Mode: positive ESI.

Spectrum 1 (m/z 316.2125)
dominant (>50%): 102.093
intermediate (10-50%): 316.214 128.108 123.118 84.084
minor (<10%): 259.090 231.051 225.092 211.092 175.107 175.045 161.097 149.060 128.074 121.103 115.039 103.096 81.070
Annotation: Likely formula C16H29NO5 ([M+H]+, ion C16H30NO5+). Likely class: Fatty Acyls. (p = 0.89). Retention time: 155 s.
Possible structures for C16H29NO5 [M+H]+ (probability): COC(=O)CCC(=O)OCCN1C(C)(C)CC(O)CC1(C)C, p=0.11; CC1(C)CC(OC(=O)CCCC(=O)O)CC(C)(C)N1CCO (in silico), p=0.03; COC(=O)CCC(=O)OC1CC(C)(C)N(CCO)C(C)(C)C1 (in silico), p=0.03; not listed, p=0.83
Peak formulas, by exact mass: 81.070: C6H9+; 102.093: C5H12NO+; 115.039: C5H7O3+; 123.118: C9H15+; 128.108: C7H14NO+; 149.060: C9H9O2+; 316.214: precursor

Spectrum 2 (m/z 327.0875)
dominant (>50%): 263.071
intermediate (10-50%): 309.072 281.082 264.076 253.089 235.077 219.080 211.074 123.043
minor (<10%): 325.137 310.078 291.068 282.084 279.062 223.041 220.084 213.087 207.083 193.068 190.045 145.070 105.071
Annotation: Composition C18H15O6+; not identified further. This scan alone may not settle the call. (p = 0.93). Retention time: 180 s.
Peak formulas, by exact mass: 105.071: C8H9+; 207.083: C15H11O+; 235.077: C16H11O2+ (C2H4O4 lost); 253.089: C16H13O3+ (C2H2O3 lost); 263.071: C17H11O3+ (CH2O2 + H2O lost); 281.082: C17H13O4+ (CH2O2 lost); 291.068: C18H11O4+ (2 H2O lost)

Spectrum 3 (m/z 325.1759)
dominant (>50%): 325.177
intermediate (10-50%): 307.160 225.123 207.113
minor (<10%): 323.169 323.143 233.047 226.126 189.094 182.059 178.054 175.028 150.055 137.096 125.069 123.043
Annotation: Best ion formula, uncertain: C16H25N2O5+. This scan alone may not settle the call. (p = 0.74). Retention time: 172 s.
Peak formulas, by exact mass: 137.096: C9H13O+; 150.055: C8H8NO2+; 189.094: C12H13O2+; 207.113: C11H15N2O2+; 225.123: C11H17N2O3+; 325.177: precursor

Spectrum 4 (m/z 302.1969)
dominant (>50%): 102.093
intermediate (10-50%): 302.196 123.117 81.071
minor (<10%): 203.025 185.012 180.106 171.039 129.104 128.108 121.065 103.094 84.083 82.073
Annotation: [M+H]+ of C15H27NO5; best candidate, uncertain: CC1(C)CC(OC(=O)CCC(=O)O)CC(C)(C)N1CCO. (p = 0.64). Retention time: 52 s.
Possible structures for C15H27NO5 [M+H]+ (probability): CC1(C)CC(OC(=O)CCC(=O)O)CC(C)(C)N1CCO, p=0.64; CC1(C)CC(O)CC(C)(C)N1CCOC(=O)CCC(=O)O, p=0.05; CCON1C(C)(C)CC(OC(=O)CCC(=O)O)CC1(C)C, p=0.04; CC(O)N1C(C)(C)CC(OC(=O)CCC(=O)O)CC1(C)C, p=0.03; not listed, p=0.24
Peak formulas, by exact mass: 81.071: C6H9+; 102.093: C5H12NO+; 123.117: C9H15+; 128.108: C7H14NO+; 302.196: precursor

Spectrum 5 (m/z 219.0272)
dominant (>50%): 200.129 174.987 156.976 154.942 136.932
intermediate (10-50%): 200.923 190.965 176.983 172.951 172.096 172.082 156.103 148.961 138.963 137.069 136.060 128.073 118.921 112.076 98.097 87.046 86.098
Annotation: Likely inorganic or metal-containing ion. This scan alone may not settle the call. (p = 0.78). Retention time: 16 s.

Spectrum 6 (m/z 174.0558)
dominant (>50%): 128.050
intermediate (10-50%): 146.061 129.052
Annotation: [M+H]+ of C10H7NO2; best candidate, uncertain: 2-quinolinecarboxylic acid, O=C(O)c1ccc2ccccc2n1. (p = 0.64). Retention time: 86 s.
Possible structures for C10H7NO2 [M+H]+ (probability): 2-quinolinecarboxylic acid, O=C(O)c1ccc2ccccc2n1, p=0.64; not listed, p=0.36
Peak formulas, by exact mass: 128.050: C9H6N+ (CH2O2 lost); 146.061: C9H8NO+ (CO lost)

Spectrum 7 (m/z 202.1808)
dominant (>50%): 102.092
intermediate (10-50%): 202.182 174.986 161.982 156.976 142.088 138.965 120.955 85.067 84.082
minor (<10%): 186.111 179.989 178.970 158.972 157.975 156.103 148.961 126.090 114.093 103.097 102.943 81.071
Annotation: [M+H]+ of C11H23NO2; best candidate, uncertain: 4-Hydroxy-1-(2-hydroxyethyl)-2,2,6,6-tetramethylpiperidine, CC1(C)CC(O)CC(C)(C)N1CCO. (p = 0.51). Retention time: 16 s.
Possible structures for C11H23NO2 [M+H]+ (probability): 4-Hydroxy-1-(2-hydroxyethyl)-2,2,6,6-tetramethylpiperidine, CC1(C)CC(O)CC(C)(C)N1CCO, p=0.51; 1-(2-hydroxyethyl)-2,2,5,5-tetramethylpiperidin-4-ol, CC1(C)CN(CCO)C(C)(C)CC1O, p=0.03; not listed, p=0.46
Peak formulas, by exact mass: 81.071: C6H9+; 84.082: C5H10N+; 85.067: C5H9O+; 102.092: C5H12NO+; 114.093: C6H12NO+ (C5H12O lost); 202.182: precursor

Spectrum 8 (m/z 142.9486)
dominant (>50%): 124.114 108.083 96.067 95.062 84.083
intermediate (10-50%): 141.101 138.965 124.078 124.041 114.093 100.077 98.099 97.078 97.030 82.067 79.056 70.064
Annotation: Unknown. Retention time: 15 s.

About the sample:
Sample origin: Ceratotherium simum simum
Mass spectrometer: maXis
Preparation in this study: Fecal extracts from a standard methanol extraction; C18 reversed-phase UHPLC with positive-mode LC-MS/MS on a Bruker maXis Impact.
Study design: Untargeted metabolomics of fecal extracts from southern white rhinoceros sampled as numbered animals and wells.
Run details: method: C18 RP-UHPLC, positive mode, Bruker maXis Impact; extract: methanol; material: feces
Title: SD Zoo - TheWilds - Maxis
Tags: Rhino, fecal
